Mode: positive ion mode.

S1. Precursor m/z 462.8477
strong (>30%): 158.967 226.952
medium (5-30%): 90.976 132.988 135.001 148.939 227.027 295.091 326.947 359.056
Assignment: Likely inorganic or metal-containing ion. A better scan would help confirm this. Confidence 0.71. RT = 9.4 min

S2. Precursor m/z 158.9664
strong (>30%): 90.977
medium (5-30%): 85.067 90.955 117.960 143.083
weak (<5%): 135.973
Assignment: Likely inorganic or metal-containing ion. Confidence 0.80. RT = 9.1 min

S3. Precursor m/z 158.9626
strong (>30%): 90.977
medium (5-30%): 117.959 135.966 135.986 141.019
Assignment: Likely inorganic or metal-containing ion. Confidence 0.80. RT = 9.0 min

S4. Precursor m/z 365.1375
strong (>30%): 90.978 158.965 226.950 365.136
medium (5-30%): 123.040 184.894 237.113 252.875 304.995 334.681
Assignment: Ion formula probably C20H22NaO5+. A better scan would help confirm this. RT = 9.5 min

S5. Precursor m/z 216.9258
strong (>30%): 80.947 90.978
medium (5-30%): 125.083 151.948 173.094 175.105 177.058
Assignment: Likely inorganic or metal-containing ion. Confidence 0.80. RT = 9.4 min

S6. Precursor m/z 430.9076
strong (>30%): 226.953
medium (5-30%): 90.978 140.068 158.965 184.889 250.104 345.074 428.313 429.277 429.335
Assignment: Likely inorganic or metal-containing ion. Confidence 0.80. RT = 9.4 min

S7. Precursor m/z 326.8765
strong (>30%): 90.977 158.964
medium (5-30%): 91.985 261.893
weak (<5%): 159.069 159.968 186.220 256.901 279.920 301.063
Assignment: Likely salt cluster ion: C2H6O6Cl2Na4K+. Confidence 0.97. RT = 9.3 min

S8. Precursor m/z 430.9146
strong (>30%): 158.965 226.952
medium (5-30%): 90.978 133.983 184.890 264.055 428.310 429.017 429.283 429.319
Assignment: Likely inorganic or metal-containing ion. A better scan would help confirm this. Confidence 0.75. RT = 9.5 min

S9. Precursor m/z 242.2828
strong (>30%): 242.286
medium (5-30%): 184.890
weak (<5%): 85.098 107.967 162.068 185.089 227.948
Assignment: Ion formula probably C16H36N+. A better scan would help confirm this. RT = 9.0 min

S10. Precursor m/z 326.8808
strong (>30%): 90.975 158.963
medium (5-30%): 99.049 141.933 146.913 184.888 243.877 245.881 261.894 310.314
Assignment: Likely inorganic or metal-containing ion. A better scan would help confirm this. Confidence 0.70. RT = 9.1 min

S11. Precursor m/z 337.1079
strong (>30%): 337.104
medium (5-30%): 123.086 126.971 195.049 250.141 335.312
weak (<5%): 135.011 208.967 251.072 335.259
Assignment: Ion formula probably C18H18NaO5+. A better scan would help confirm this. RT = 9.1 min

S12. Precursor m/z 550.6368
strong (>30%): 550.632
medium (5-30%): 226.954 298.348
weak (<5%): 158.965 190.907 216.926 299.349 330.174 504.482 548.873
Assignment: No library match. No formula scored well. RT = 9.2 min

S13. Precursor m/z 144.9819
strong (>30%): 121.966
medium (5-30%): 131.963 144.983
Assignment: Likely inorganic or metal-containing ion. Confidence 0.80. RT = 9.5 min

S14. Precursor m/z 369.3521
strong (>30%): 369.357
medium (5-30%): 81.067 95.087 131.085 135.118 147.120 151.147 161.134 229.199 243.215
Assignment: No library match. No formula scored well. Small ions: 135.118 C10H15+, 95.087 C7H11+. RT = 9.5 min

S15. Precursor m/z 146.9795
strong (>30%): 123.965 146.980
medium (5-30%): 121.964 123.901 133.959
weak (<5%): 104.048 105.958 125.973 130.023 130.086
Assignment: Likely inorganic or metal-containing ion. Confidence 0.80. RT = 9.2 min

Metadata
Source: Homo sapiens
Acquired on: impact
Study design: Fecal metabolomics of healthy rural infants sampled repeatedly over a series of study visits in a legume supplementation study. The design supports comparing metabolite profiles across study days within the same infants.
Sample metadata: clinical group: healthy; time: day 0; extract: ethanol-water (9:1); method: C18 reverse phase, ESI positive, Maxis Impact HD; material: feces
Data set: Malawi Legume Study
MassIVE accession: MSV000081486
